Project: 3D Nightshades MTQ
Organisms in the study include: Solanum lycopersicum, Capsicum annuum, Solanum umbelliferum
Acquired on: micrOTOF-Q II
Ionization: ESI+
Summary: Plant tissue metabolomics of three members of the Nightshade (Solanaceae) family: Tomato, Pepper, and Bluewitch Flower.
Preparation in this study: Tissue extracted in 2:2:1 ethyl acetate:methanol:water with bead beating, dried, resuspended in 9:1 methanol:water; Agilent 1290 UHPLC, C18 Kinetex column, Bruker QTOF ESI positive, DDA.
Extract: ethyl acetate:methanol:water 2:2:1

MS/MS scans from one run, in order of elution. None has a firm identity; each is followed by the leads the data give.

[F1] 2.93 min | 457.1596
85.025 (140), 97.026 (999), 99.041 (88), 109.029 (256, C6H5O2+), 115.039 (926, C5H7O3+), 127.039 (595, C6H7O3+), 133.050 (149, C5H9O4+), 145.050 (569, C6H9O4+), 148.143 (195), 163.062 (99, C6H11O5+), 241.075 (229), 259.084 (100, C11H15O7+ (loss of C6H14O7)), 295.104 (161, C11H19O9+ (loss of C6H10O5)), 416.355 (114)
What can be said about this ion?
The ion is C17H29O14+. Class: Organooxygen compounds.

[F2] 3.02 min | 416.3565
124.112 (10, C8H14N+), 126.129 (11, C8H16N+), 145.102 (10, C11H13+), 147.118 (20, C11H15+), 161.134 (101, C12H17+), 199.151 (10), 255.214 (82, C19H27+ (loss of C8H19NO2)), 256.218 (16), 273.223 (122, C19H29O+ (loss of C8H17NO)), 274.227 (18), 398.343 (93, C27H44NO+ (loss of H2O)), 399.343 (36), 414.332 (35), 416.353 (999, precursor)
Annotation?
[M+H]+ of C27H45NO2, probably Tomatidine, CC1CCC2(NC1)OC1CC3C4CCC5CC(O)CCC5(C)C4CCC3(C)C1C2C. Class: Steroids and steroid derivatives.
Possible structures for C27H45NO2 [M+H]+ (probability): Tomatidine, CC1CCC2(NC1)OC1CC3C4CCC5CC(O)CCC5(C)C4CCC3(C)C1C2C 75%; none of these 25%

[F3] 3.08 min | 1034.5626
97.028 (35, C5H5O2+), 127.040 (33, C6H7O3+), 145.050 (34, C6H9O4+), 161.135 (47), 255.214 (114), 273.224 (63, C19H29O+), 398.341 (27, C27H44NO+), 416.353 (84, C27H46NO2+), 417.355 (29), 435.278 (27), 578.402 (34, C33H56NO7+), 1016.541 (40, C50H82NO20+ (loss of H2O)), 1032.542 (56), 1034.557 (999, precursor)
Which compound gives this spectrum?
The ion is C50H84NO21+. Class: Steroids and steroid derivatives.

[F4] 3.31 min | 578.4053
114.090 (19, C6H12NO+), 126.130 (18), 147.119 (21), 161.134 (50, C12H17+), 253.201 (21), 255.213 (160, C19H27+), 256.218 (22), 273.224 (23, C19H29O+), 435.275 (26, C25H39O6+ (loss of C8H17NO)), 558.380 (13), 560.394 (74, C33H54NO6+ (loss of H2O)), 561.393 (38), 576.388 (120), 578.404 (999, precursor)
Which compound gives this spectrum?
Tentatively CC1CCC2(NC1)OC1CC3C4CCC5CC(OC6OC(CO)C(O)C(O)C6O)CCC5(C)C4CCC3(C)C1C2C or a related isomer (C33H55NO7, [M+H]+). Class: Steroids and steroid derivatives.
Possible structures for C33H55NO7 [M+H]+ (probability): CC1CCC2(NC1)OC1CC3C4CCC5CC(OC6OC(CO)C(O)C(O)C6O)CCC5(C)C4CCC3(C)C1C2C 69%; none of these 31%

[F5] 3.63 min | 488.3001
213.166 (17, C16H21+), 227.144 (13, C16H19O+), 243.179 (13), 319.240 (30), 337.254 (43, C24H33O+ (loss of C2H10NNaO5)), 339.267 (15), 412.282 (94), 413.273 (77), 414.281 (16), 452.275 (11), 470.285 (53, C26H41NNaO5+ (loss of H2O)), 471.291 (28), 486.250 (23), 488.298 (999, precursor)
Which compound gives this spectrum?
[M+Na]+ of C26H43NO6, probably glycocholic acid, CC(CCC(=O)NCC(=O)O)C1CCC2C3C(O)CC4CC(O)CCC4(C)C3CC(O)C12C. Class: Steroids and steroid derivatives.
Possible structures for C26H43NO6 [M+Na]+ (probability): glycocholic acid, CC(CCC(=O)NCC(=O)O)C1CCC2C3C(O)CC4CC(O)CCC4(C)C3CC(O)C12C 80%; CC(CCC(=O)NCC(=O)O)C1CCC2C3(O)CCC4CC(O)CCC4(C)C3CC(O)C12C 4%; none of these 16%

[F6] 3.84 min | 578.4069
147.117 (33, C11H15+), 159.120 (23), 161.136 (55), 253.195 (25, C19H25+), 254.196 (22), 255.212 (228, C19H27+), 256.218 (44), 271.209 (66, C19H27O+), 273.224 (43, C19H29O+), 435.266 (55), 560.398 (58, C33H54NO6+ (loss of H2O)), 561.398 (24), 576.385 (177), 578.402 (999, precursor)
What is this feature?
Tentatively CC1CCC2(NC1)OC1CC3C4CCC5CC(OC6OC(CO)C(O)C(O)C6O)CCC5(C)C4CCC3(C)C1C2C or a related isomer (C33H55NO7, [M+H]+). Class: Steroids and steroid derivatives.
Possible structures for C33H55NO7 [M+H]+ (probability): CC1CCC2(NC1)OC1CC3C4CCC5CC(OC6OC(CO)C(O)C(O)C6O)CCC5(C)C4CCC3(C)C1C2C 45%; Capsicastrine, CC1CCC(C(C)C2C(O)CC3C4CC=C5CC(OC6OC(CO)C(O)C(O)C6O)CCC5(C)C4CCC32C)NC1 19%; none of these 36%

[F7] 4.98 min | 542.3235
184.068 (103), 206.048 (75), 240.092 (110), 243.189 (77), 333.140 (79, C13H27NaO6P+), 337.277 (999), 338.282 (174), 359.254 (223), 455.187 (75), 483.252 (707, C23H41NaO7P+ (loss of C3H9N)), 484.251 (273), 538.297 (75), 539.310 (110), 542.329 (279)
Annotation?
Ion C26H50NNaO7P+, likely [M+Na]+ of C26H50NO7P; structure open. Class: Glycerophospholipids.

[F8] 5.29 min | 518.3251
104.106 (84, C5H14NO+), 125.003 (64), 184.079 (74), 219.973 (52), 256.049 (54), 313.275 (194, C19H37O3+), 314.275 (83), 331.197 (52), 351.977 (60), 459.245 (999, C21H41NaO7P+ (loss of C3H9N)), 460.254 (343), 462.258 (72), 473.190 (63), 478.307 (64)
Identity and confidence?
Tentatively the lipid LPC 16:0 (C24H50NO7P, [M+Na]+).

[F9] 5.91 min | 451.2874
93.068 (124), 95.083 (86), 112.998 (207, CH6O4P+), 121.101 (57, C9H13+), 156.975 (65), 169.023 (52), 265.249 (115), 339.291 (999, C21H39O3+ (loss of CH5O4P)), 340.294 (379), 341.292 (77), 350.162 (65), 371.154 (50), 449.267 (59)
What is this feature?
Ion C22H44O7P+, likely [M+H]+ of C22H43O7P; structure open.
Possible structures for C22H43O7P [M+H]+ (probability): CCCCCCCCC=CCCCCCCCC(=O)OCC(O)COP(=O)(O)OC 44%; CCCCCCCCC=CCCCCCCCC(=O)OC(CO)COP(=O)(O)OC 22%; none of these 34%

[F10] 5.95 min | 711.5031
95.085 (82, C7H11+), 105.069 (118, C8H9+), 109.098 (94), 112.997 (125), 133.104 (91), 134.979 (122), 263.237 (203, C18H31O+), 337.277 (320, C21H37O3+), 338.271 (109), 575.499 (131), 597.482 (110), 599.501 (999), 600.508 (554), 601.524 (141, C39H69O4+ (loss of CH3O4P))
Annotation?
Tentatively CCCCCC=CCC=CCCCCCCCC(=O)OCC(COP(=O)(O)OC)OC(=O)CCCCCCCC=CCC=CCCCCC or a related isomer (C40H71O8P, [M+H]+). Class: Glycerophospholipids. A better scan would help confirm this.
Possible structures for C40H71O8P [M+H]+ (probability): CCCCCC=CCC=CCCCCCCCC(=O)OCC(COP(=O)(O)OC)OC(=O)CCCCCCCC=CCC=CCCCCC 57%; CCC=CCC=CCC=CCCCCCCCCCC(=O)OC(COC(=O)CCCCCCCC=CCCCCCC)COP(=O)(O)OC 6%; none of these 37%

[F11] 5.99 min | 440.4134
102.088 (141), 109.066 (58, C7H9O+), 238.963 (62), 283.265 (469, C18H35O2+ (loss of C9H19NO)), 284.270 (88), 300.292 (249, C18H38NO2+ (loss of C9H16O)), 301.298 (62), 314.963 (61), 327.299 (70), 340.323 (999, C21H42NO2+ (loss of C6H12O)), 341.323 (389, C25H41+ (loss of C2H13NO3)), 342.318 (37), 384.339 (79), 440.411 (407, precursor)
Identity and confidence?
Ion C27H54NO3+, likely [M+H]+ of C27H53NO3; structure open.
Possible structures for C27H53NO3 [M+H]+ (probability): CCCCCCCCCCCCCCCC(=O)OCCN1C(C)(C)CC(O)CC1(C)C (in silico) 20%; none of these 80%

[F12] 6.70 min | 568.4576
102.090 (111, C5H12NO+), 123.117 (55, C9H15+), 311.298 (308, C20H39O2+), 312.301 (60), 328.317 (62), 368.352 (999, C23H46NO2+), 369.358 (276), 394.368 (67, C25H48NO2+ (loss of C8H14O4)), 568.457 (250, precursor)
What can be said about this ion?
Ion C33H62NO6+, likely [M+H]+ of C33H61NO6; structure open.
Possible structures for C33H61NO6 [M+H]+ (probability): CCCCCCCCCCCCCCCCCC(=O)OCCN1C(C)(C)CC(OC(=O)CCC(=O)O)CC1(C)C (in silico) 21%; none of these 79%

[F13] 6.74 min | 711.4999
95.084 (137, C7H11+), 109.097 (103), 113.000 (176, CH6O4P+), 121.100 (88, C9H13+), 169.025 (83, C4H10O5P+), 263.237 (157, C18H31O+), 264.239 (81), 337.274 (363, C21H37O3+), 338.276 (80), 597.490 (125), 598.503 (72), 599.503 (999, C39H67O4+ (loss of CH5O4P)), 600.504 (468), 601.519 (101, C39H69O4+ (loss of CH3O4P))
Which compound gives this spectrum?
Tentatively CCCCCC=CCC=CCCCCCCCC(=O)OCC(COP(=O)(O)OC)OC(=O)CCCCCCCC=CCC=CCCCCC or a related isomer (C40H71O8P, [M+H]+).
Possible structures for C40H71O8P [M+H]+ (probability): CCCCCC=CCC=CCCCCCCCC(=O)OCC(COP(=O)(O)OC)OC(=O)CCCCCCCC=CCC=CCCCCC 56%; CCC=CCC=CCC=CCCCCCCCCCC(=O)OC(COC(=O)CCCCCCCC=CCCCCCC)COP(=O)(O)OC 8%; none of these 36%

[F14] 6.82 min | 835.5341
95.083 (79), 109.099 (72), 135.111 (31), 239.243 (47), 263.239 (82, C18H31O+), 313.274 (96, C19H37O3+), 314.276 (32), 337.278 (52, C21H37O3+), 575.503 (999, C37H67O4+), 576.506 (460), 577.512 (108)
Best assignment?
Tentatively the lipid PI 34:2 (C43H79O13P, [M+H]+).

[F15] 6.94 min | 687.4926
94.069 (114), 95.082 (119), 109.100 (137, C8H13+), 113.000 (136, CH6O4P+), 263.237 (103, C18H31O+), 313.275 (393, C19H37O3+), 314.273 (157), 335.256 (108, C21H35O3+), 337.274 (168, C21H37O3+), 573.487 (713, C37H65O4+ (loss of CH7O4P)), 574.487 (338), 575.503 (999, C37H67O4+ (loss of CH5O4P)), 576.509 (472), 577.508 (181)
Best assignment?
Tentatively CCCCCC=CCC=CCCCCCCCC(=O)OC(COC(=O)CCCCCCCCCCCCCCC)COP(=O)(O)OC or a related isomer (C38H71O8P, [M+H]+). Class: Glycerophospholipids.
Possible structures for C38H71O8P [M+H]+ (probability): CCCCCC=CCC=CCCCCCCCC(=O)OC(COC(=O)CCCCCCCCCCCCCCC)COP(=O)(O)OC 59%; CCCCCC=CCC=CCCCCCCCC(=O)OCC(COP(=O)(O)OC)OC(=O)CCCCCCCCCCCCCCC (in silico) 4%; none of these 37%
